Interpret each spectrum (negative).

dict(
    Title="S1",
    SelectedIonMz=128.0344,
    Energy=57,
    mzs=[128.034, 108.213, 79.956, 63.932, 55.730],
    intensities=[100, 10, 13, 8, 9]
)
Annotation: Composition C5H6NO3-; not identified further. May be an in-source fragment. Eluted at 1.1 min.

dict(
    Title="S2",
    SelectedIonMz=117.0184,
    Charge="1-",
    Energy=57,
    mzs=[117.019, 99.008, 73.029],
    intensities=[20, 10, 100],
    annotation=["C4H5O4- (precursor)", "C4H3O3- (H2O lost)", "C3H5O2- (CO2 lost)"]
)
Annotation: Likely Succinic acid, O=C(O)CCC(=O)O (C4H6O4, [M-H]-). Eluted at 1.1 min.
Chance of each structure for C4H6O4 [M-H]-: Succinic acid, O=C(O)CCC(=O)O: 72%; none of these: 28%

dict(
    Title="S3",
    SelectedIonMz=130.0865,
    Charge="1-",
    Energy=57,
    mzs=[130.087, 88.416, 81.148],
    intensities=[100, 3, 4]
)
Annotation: Composition C6H12NO2-; not identified further. May be an in-source fragment. Eluted at 1.1 min.

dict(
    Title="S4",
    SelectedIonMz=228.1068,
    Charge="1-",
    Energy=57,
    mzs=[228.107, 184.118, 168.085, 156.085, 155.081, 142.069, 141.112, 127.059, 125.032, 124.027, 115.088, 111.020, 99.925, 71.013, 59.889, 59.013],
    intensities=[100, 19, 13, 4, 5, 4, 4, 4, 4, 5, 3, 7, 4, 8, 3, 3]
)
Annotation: Tentative composition C10H15N2O4-. What was isolated is the M+1 isotope of that ion. Eluted at 1.1 min.

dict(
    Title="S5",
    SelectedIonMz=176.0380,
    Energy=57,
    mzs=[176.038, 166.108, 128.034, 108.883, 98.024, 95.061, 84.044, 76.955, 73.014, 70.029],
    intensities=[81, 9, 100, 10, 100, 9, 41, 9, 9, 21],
    annotation=["C6H10NO3S- (precursor)", "", "C5H6NO3- (CH4S lost)", "", "C4H4NO2- (C2H6OS lost)", "", "C4H6NO- (C2H4O2S lost)", "", "", "C3H4NO-"]
)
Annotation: Likely N-formyl-l-methionine, CSCCC(NC=O)C(=O)O (C6H11NO3S, [M-H]-). Eluted at 1.0 min.
Chance of each structure for C6H11NO3S [M-H]-: N-formyl-l-methionine, CSCCC(NC=O)C(=O)O: 73%; none of these: 27%

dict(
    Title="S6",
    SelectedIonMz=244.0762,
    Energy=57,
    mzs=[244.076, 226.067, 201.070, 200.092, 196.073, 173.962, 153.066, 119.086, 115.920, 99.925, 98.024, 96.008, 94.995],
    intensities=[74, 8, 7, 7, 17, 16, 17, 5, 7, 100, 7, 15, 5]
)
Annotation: Likely formula C9H15N3O3S ([M-H]-, ion C9H14N3O3S-). Eluted at 1.1 min.

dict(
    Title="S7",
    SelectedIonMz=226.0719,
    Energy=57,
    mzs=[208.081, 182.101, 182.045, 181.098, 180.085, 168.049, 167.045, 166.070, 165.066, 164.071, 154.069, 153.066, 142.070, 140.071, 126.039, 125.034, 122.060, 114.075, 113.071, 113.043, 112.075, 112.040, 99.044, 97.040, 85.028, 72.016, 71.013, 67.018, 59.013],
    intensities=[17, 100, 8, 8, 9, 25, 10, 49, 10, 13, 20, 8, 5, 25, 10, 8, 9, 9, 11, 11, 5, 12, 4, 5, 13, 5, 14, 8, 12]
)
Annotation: Composition C10H12NO5-; not identified further. This ion alone may not settle the call. The spectrum may be mixed. Eluted at 1.1 min.

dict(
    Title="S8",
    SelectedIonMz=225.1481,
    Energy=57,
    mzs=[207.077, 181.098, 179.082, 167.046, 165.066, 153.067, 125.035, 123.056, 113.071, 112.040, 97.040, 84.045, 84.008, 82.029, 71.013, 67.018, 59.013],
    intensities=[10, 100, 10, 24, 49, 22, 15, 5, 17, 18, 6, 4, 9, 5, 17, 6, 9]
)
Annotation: Small ions: 71.013 C3H3O2-, 59.013 C2H3O2-. No formula scored well. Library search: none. The spectrum may be mixed. Eluted at 1.1 min.

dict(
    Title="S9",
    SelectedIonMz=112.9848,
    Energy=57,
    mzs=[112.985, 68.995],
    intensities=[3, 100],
    annotation=["C2F3O2- (precursor)", "CF3- (CO2 lost)"]
)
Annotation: Likely Trifluoroacetic acid, O=C(O)C(F)(F)F (C2HF3O2, [M-H]-). Likely class: Carboxylic acids and derivatives. A better scan would help confirm this. Eluted at 1.1 min.
Chance of each structure for C2HF3O2 [M-H]-: Trifluoroacetic acid, O=C(O)C(F)(F)F: 76%; none of these: 24%

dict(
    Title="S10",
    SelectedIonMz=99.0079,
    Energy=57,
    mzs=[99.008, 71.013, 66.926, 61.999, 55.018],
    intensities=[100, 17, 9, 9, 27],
    annotation=["C4H3O3- (precursor)", "C3H3O2- (CO lost)", "", "", "C3H3O- (CO2 lost)"]
)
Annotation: Likely formula C4H4O3 ([M-H]-, ion C4H3O3-). Eluted at 1.0 min.
Chance of each structure for C4H4O3 [M-H]-: Succinic anhydride, O=C1CCC(=O)O1: 16%; none of these: 84%

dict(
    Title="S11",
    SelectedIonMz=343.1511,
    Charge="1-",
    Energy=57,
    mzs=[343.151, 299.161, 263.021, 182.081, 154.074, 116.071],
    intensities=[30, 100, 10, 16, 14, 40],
    annotation=["C15H23N2O7- (precursor)", "C14H23N2O5- (CO2 lost)", "", "C9H12NO3-", "", "C5H10NO2-"]
)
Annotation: Tentative composition C15H23N2O7-. Eluted at 1.1 min.

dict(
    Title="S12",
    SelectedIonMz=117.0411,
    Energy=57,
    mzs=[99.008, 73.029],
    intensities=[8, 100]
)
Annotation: Tentative composition C2H5N4O2-. A better scan would help confirm this. The spectrum may be mixed. Eluted at 1.0 min.
Chance of each structure for C2H6N4O2 [M-H]-: Biurea, NC(=O)NNC(N)=O: 18%; none of these: 82%

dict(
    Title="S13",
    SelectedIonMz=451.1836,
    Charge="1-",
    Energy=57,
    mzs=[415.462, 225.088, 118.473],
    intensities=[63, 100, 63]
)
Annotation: Composition C20H27N4O8-; not identified further. This ion alone may not settle the call. Some main peaks are unassigned, so the spectrum may be mixed. Eluted at 1.1 min.

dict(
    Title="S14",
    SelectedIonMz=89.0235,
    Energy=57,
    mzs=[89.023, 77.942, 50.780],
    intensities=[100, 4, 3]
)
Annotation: Composition C3H5O3-; not identified further. A better scan would help confirm this. Eluted at 1.1 min.

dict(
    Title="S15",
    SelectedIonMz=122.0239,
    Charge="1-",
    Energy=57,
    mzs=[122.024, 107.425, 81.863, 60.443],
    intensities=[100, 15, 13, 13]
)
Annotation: Tentative composition C6H4NO2-. A better scan would help confirm this. Eluted at 1.1 min.

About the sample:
Mass spectrometer: Thermo Q Exactive HF hybrid Orbitrap
Medium: Brain Heart Infusion
Material: bacterial growth medium
Run type: medium control
Treatment: Diazepam
Dose: 20 µM
This injection: sample source: bacterial growth media
Study: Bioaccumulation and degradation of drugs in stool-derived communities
